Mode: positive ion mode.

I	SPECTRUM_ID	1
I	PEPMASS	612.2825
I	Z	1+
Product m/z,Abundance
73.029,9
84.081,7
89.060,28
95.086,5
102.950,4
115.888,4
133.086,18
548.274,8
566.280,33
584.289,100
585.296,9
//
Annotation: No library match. Tentative formulas, best first: C28H49NNaO8P2+ (88% of fragment height). Precursor loses CO to 584.289, CH2O2 to 566.280. Fragments with one fitting formula: 133.086 C6H13O3+, 89.060 C4H9O2+, 84.081 C5H10N+, 73.029 C3H5O2+. Commonly read as 133.086 (polyethylene glycol unit), 89.060 (polyethylene glycol unit), though other structures fit. Observed at 5.9 min.

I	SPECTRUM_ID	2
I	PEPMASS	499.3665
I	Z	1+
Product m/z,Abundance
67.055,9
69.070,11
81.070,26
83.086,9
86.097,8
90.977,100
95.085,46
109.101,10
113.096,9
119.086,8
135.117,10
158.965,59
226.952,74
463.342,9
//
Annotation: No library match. Formula: undetermined. Fragments with one fitting formula: 135.117 C10H15+, 119.086 C9H11+, 113.096 C7H13O+, 109.101 C8H13+, 95.085 C7H11+, 86.097 C5H12N+, 83.086 C6H11+, 81.070 C6H9+, 69.070 C5H9+, 67.055 C5H7+. Observed at 6.0 min.

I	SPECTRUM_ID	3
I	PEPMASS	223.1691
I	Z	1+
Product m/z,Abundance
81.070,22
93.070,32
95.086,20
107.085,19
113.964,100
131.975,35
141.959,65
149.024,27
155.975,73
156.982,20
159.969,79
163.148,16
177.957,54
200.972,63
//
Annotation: Likely formula C14H22O2 ([M+H]+, ion C14H23O2+). Some main peaks are unassigned, so the spectrum may be mixed. Observed at 6.0 min.

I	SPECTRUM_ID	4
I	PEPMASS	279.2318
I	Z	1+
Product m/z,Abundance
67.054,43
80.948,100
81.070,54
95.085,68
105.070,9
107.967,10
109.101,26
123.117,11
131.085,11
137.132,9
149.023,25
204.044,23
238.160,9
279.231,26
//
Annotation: Best ion formula, uncertain: C18H31O2+. (p = 0.86). Observed at 6.0 min.
Peaks:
67.054 = C5H7+
81.070 = C6H9+
95.085 = C7H11+
105.070 = C8H9+
109.101 = C8H13+
123.117 = C9H15+
131.085 = C10H11+
137.132 = C10H17+
279.231 = C18H31O2+ precursor

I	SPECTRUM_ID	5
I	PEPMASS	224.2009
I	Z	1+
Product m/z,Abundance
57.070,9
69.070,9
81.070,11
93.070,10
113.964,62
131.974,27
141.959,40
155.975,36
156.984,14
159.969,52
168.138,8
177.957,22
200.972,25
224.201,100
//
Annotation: Ion formula C14H26NO+; adduct and structure open. Some main peaks are unassigned, so the spectrum may be mixed. Observed at 6.0 min.

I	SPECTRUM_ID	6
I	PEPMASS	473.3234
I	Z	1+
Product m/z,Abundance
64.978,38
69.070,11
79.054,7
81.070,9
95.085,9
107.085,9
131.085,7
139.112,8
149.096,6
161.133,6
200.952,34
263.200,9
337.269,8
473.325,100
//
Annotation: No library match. Formula: undetermined. Fragments with one fitting formula: 161.133 C12H17+, 139.112 C9H15O+, 131.085 C10H11+, 107.085 C8H11+, 95.085 C7H11+, 81.070 C6H9+, 79.054 C6H7+, 69.070 C5H9+. Observed at 6.0 min.

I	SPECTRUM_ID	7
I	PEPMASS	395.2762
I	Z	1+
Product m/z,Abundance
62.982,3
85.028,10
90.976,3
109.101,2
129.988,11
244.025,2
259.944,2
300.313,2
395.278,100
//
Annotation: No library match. Formula: undetermined. Fragments with one fitting formula: 109.101 C8H13+, 85.028 C4H5O2+. Observed at 6.0 min.

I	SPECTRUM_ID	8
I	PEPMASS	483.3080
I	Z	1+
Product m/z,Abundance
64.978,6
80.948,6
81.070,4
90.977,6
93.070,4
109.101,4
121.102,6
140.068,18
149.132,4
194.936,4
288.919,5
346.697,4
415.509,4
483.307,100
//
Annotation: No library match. Formula: undetermined. Fragments with one fitting formula: 149.132 C11H17+, 121.102 C9H13+, 109.101 C8H13+, 93.070 C7H9+, 81.070 C6H9+. Observed at 6.1 min.

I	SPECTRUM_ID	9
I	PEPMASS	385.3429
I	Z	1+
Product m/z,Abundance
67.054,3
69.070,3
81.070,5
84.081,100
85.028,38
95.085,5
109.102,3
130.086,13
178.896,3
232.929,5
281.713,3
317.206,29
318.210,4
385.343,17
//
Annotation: Likely formula C22H44N2O3 ([M+H]+, ion C22H45N2O3+). Likely class: Carboxylic acids and derivatives. (p = 0.90). Observed at 6.1 min.
Possible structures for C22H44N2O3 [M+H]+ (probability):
2-amino-6-(hexadecanoylamino)hexanoic acid, CCCCCCCCCCCCCCCC(=O)NCCCCC(N)C(=O)O: 0.18
Lys-C16:0, CCCCCCCCCCCCCCCC(=O)NC(CCCCN)C(=O)O: 0.12
none of these: 0.70
Peaks:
81.070 = C6H9+
84.081 = C5H10N+
85.028 = C4H5O2+
95.085 = C7H11+
130.086 = C6H12NO2+
385.343 = C22H45N2O3+ precursor

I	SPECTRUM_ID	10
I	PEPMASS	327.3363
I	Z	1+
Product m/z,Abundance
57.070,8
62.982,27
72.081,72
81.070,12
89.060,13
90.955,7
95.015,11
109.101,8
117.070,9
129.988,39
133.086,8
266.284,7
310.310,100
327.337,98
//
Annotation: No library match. Formula: undetermined. Precursor loses NH3 to 310.310. Fragments with one fitting formula: 117.070 C9H9+, 109.101 C8H13+, 89.060 C4H9O2+, 81.070 C6H9+, 72.081 C4H10N+, 57.070 C4H9+. Observed at 6.1 min.

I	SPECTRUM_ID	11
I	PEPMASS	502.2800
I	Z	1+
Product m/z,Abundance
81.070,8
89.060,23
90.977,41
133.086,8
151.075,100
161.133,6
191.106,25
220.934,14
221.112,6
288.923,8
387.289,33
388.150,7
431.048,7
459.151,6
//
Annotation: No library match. Formula: undetermined. Fragments with one fitting formula: 133.086 C6H13O3+, 89.060 C4H9O2+, 81.070 C6H9+. Commonly read as 89.060 (polyethylene glycol unit), though other structures fit. Observed at 6.2 min.

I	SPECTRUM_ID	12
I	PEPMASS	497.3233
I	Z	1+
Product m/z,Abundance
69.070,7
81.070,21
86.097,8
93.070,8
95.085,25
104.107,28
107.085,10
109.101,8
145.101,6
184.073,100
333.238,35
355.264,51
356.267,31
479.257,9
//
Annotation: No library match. Formula: undetermined. Fragments with one fitting formula: 145.101 C11H13+, 109.101 C8H13+, 107.085 C8H11+, 104.107 C5H14NO+, 95.085 C7H11+, 93.070 C7H9+, 86.097 C5H12N+, 81.070 C6H9+, 69.070 C5H9+. Commonly read as 104.107 (choline), though other structures fit. Observed at 6.2 min.

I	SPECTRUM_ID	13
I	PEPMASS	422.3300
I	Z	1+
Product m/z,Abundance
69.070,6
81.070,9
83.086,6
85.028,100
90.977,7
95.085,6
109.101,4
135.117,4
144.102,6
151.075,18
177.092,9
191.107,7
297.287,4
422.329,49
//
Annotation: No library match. Tentative formulas, best first: C22H48NO4S+ (79% of fragment height). Fragments with one fitting formula: 95.085 C7H11+, 85.028 C4H5O2+, 83.086 C6H11+, 81.070 C6H9+, 69.070 C5H9+. Observed at 6.2 min.

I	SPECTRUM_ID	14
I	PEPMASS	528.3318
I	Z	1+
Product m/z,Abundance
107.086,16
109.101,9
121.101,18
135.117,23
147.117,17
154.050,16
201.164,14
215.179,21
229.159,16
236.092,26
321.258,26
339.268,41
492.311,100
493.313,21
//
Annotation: Likely formula C31H45NO6 ([M+H]+, ion C31H46NO6+). Likely class: Steroids and steroid derivatives. (p = 0.86). Observed at 6.2 min.
Possible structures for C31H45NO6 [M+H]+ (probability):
CC(CCC(=O)Nc1ccc(O)c(C(=O)O)c1)C1CCC2C3CCC4CC(O)CCC4(C)C3CC(O)C12C (in silico): 0.15
CC(CCC(=O)Nc1ccc(O)c(C(=O)O)c1)C1CCC2C3C(O)CC4CC(O)CCC4(C)C3CCC12C: 0.06
none of these: 0.79
Peaks:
107.086 = C8H11+
109.101 = C8H13+
121.101 = C9H13+
135.117 = C10H15+
147.117 = C11H15+
154.050 = C7H8NO3+
201.164 = C15H21+
215.179 = C16H23+
229.159 = C16H21O+
236.092 = C12H14NO4+
321.258 = C24H33+
339.268 = C24H35O+
492.311 = C31H42NO4+ (loss of 2 H2O)

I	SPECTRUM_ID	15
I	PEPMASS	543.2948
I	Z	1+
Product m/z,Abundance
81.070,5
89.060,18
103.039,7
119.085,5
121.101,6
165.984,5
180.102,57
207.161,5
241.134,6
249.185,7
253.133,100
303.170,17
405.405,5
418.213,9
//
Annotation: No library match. Formula: undetermined. Fragments with one fitting formula: 121.101 C9H13+, 103.039 C4H7O3+, 89.060 C4H9O2+, 81.070 C6H9+. Commonly read as 89.060 (polyethylene glycol unit), though other structures fit. Observed at 6.2 min.

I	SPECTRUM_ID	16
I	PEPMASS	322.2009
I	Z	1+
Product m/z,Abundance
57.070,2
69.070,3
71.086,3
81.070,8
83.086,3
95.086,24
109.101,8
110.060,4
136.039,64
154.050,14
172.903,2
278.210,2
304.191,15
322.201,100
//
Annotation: Tentatively 2-hydroxy-5-(undecanoylamino)benzoic acid, CCCCCCCCCCC(=O)Nc1ccc(O)c(C(=O)O)c1 or a related isomer (C18H27NO4, [M+H]+). Likely class: Benzene and substituted derivatives. (p = 0.52). Observed at 6.2 min.
Possible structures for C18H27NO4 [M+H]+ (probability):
2-hydroxy-5-(undecanoylamino)benzoic acid, CCCCCCCCCCC(=O)Nc1ccc(O)c(C(=O)O)c1: 0.52
none of these: 0.48
Peaks:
69.070 = C5H9+
71.086 = C5H11+
81.070 = C6H9+
83.086 = C6H11+
95.086 = C7H11+
109.101 = C8H13+
110.060 = C6H8NO+
136.039 = C7H6NO2+
154.050 = C7H8NO3+
304.191 = C18H26NO3+ (loss of H2O)
322.201 = C18H28NO4+ precursor

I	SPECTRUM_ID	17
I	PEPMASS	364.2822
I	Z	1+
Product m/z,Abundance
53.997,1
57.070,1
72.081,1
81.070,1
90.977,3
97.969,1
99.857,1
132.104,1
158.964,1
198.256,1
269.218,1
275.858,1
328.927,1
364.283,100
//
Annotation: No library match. Formula: undetermined. Fragments with one fitting formula: 81.070 C6H9+, 72.081 C4H10N+, 57.070 C4H9+. Observed at 6.2 min.

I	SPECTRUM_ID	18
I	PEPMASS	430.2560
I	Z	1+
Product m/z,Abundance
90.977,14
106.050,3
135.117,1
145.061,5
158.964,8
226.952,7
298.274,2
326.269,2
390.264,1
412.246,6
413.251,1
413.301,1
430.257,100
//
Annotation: Ion formula C23H37NNaO5+; adduct and structure open. This ion alone may not settle the call. Observed at 6.2 min.

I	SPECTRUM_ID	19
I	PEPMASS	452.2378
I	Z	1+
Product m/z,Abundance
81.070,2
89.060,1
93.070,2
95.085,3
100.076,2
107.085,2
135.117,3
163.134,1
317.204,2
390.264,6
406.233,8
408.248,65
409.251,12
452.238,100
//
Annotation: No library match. Tentative formulas, best first: C22H34N3O7+ (63% of fragment height). Precursor loses CO2 to 408.248, CH2O2 to 406.233. Observed at 6.2 min.

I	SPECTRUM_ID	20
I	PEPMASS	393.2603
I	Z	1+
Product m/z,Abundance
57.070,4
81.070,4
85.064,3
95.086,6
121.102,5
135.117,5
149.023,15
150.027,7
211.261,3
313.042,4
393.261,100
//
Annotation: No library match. Formula: undetermined. Fragments with one fitting formula: 135.117 C10H15+, 121.102 C9H13+, 95.086 C7H11+, 81.070 C6H9+, 57.070 C4H9+. Observed at 6.3 min.

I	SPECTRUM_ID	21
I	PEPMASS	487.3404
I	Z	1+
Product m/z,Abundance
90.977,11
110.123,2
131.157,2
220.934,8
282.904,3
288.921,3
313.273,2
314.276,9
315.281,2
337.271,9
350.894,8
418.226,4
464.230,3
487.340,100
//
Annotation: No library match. Formula: undetermined. Observed at 6.3 min.

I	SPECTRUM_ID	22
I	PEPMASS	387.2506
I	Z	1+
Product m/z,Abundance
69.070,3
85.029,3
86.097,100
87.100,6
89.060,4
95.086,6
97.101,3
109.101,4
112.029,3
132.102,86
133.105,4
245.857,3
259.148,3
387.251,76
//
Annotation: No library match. Formula: undetermined. Fragments with one fitting formula: 95.086 C7H11+, 86.097 C5H12N+. Commonly read as 86.097 (leucine or isoleucine immonium), though other structures fit. Observed at 6.3 min.

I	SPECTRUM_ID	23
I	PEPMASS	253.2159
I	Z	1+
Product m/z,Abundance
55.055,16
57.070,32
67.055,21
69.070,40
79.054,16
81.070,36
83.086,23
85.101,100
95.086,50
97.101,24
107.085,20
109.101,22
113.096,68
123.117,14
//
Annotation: Tentatively 10-keto palmitic acid, CCCCCCC(=O)CCCCCCCCC(=O)O (C16H30O3, [M+H-H2O]+). Likely class: Fatty Acyls. (p = 0.58). Observed at 6.3 min.
Possible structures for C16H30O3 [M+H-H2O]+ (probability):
10-keto palmitic acid, CCCCCCC(=O)CCCCCCCCC(=O)O: 0.58
none of these: 0.42
Peaks:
55.055 = C4H7+
57.070 = C4H9+
67.055 = C5H7+
69.070 = C5H9+
79.054 = C6H7+
81.070 = C6H9+
83.086 = C6H11+
85.101 = C6H13+
95.086 = C7H11+
97.101 = C7H13+
107.085 = C8H11+
109.101 = C8H13+
113.096 = C7H13O+
123.117 = C9H15+

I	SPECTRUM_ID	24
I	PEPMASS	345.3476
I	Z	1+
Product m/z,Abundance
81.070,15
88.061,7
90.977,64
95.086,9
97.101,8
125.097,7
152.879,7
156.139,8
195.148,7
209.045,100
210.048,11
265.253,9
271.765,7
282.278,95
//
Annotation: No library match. Formula: undetermined. Fragments with one fitting formula: 125.097 C8H13O+, 97.101 C7H13+, 95.086 C7H11+, 81.070 C6H9+. Observed at 6.3 min.

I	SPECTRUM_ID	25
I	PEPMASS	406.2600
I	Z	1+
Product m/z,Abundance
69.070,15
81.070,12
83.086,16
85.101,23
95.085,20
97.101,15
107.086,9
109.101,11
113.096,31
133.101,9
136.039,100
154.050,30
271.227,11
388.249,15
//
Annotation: Likely formula C23H35NO5 ([M+H]+, ion C23H36NO5+). Likely class: Benzene and substituted derivatives. (p = 0.82). Observed at 6.4 min.
Peaks:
69.070 = C5H9+
81.070 = C6H9+
83.086 = C6H11+
85.101 = C6H13+
95.085 = C7H11+
97.101 = C7H13+
107.086 = C8H11+
109.101 = C8H13+
113.096 = C7H13O+
133.101 = C10H13+
136.039 = C7H6NO2+
154.050 = C7H8NO3+
271.227 = C16H31O3+
388.249 = C23H34NO4+ (loss of H2O)

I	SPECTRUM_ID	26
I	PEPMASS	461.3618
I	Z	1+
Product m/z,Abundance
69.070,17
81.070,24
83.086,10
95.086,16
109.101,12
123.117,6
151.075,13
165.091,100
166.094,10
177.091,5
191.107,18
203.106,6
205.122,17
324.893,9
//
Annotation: Likely formula C29H48O4 ([M+H]+, ion C29H49O4+). Likely class: Prenol lipids. (p = 0.88). Observed at 6.4 min.
Possible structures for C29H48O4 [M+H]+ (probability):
13'-carboxy-alpha-tocopherol, Cc1c(C)c2c(c(C)c1O)CCC(C)(CCCC(C)CCCC(C)CCCC(C)C(=O)O)O2: 0.30
none of these: 0.70
Peaks:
69.070 = C5H9+
81.070 = C6H9+
83.086 = C6H11+
95.086 = C7H11+
109.101 = C8H13+
123.117 = C9H15+
151.075 = C9H11O2+
165.091 = C10H13O2+
177.091 = C11H13O2+
191.107 = C12H15O2+
203.106 = C13H15O2+
205.122 = C13H17O2+

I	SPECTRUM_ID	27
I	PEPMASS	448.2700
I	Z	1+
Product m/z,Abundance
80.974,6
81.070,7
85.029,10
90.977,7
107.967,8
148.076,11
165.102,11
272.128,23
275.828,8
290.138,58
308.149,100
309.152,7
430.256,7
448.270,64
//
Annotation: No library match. Formula: undetermined. Fragments with one fitting formula: 85.029 C4H5O2+, 81.070 C6H9+. Observed at 6.4 min.

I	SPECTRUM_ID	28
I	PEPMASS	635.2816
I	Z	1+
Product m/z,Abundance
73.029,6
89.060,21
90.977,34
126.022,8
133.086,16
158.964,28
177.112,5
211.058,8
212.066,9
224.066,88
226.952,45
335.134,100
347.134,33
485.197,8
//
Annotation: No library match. Formula: undetermined. Fragments with one fitting formula: 89.060 C4H9O2+, 73.029 C3H5O2+. Commonly read as 89.060 (polyethylene glycol unit), though other structures fit. Observed at 6.4 min.

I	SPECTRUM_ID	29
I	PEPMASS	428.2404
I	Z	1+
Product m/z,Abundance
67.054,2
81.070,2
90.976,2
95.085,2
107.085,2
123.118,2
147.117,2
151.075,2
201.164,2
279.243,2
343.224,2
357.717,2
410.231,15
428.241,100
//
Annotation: Likely formula C23H35NO5 ([M+Na]+, ion C23H35NNaO5+). Likely class: Benzene and substituted derivatives. This ion alone may not settle the call. (p = 0.76). Observed at 6.4 min.
Peaks:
67.054 = C5H7+
81.070 = C6H9+
95.085 = C7H11+
107.085 = C8H11+
123.118 = C9H15+
147.117 = C11H15+
151.075 = C9H11O2+
201.164 = C15H21+
343.224 = C20H32NaO3+ (loss of C3H3NO2)
410.231 = C23H33NNaO4+ (loss of H2O)
428.241 = C23H35NNaO5+ precursor

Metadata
Organism or sample type: Homo sapiens
MS platform: Q Exactive
Preparation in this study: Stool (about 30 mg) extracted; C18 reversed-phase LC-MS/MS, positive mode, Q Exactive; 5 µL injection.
Sample: material: feces; clinical group: inflammatory bowel disease; method: C18 reversed-phase, positive mode, Q Exactive
Title: SEED - Hyperbaric
Keywords: stool
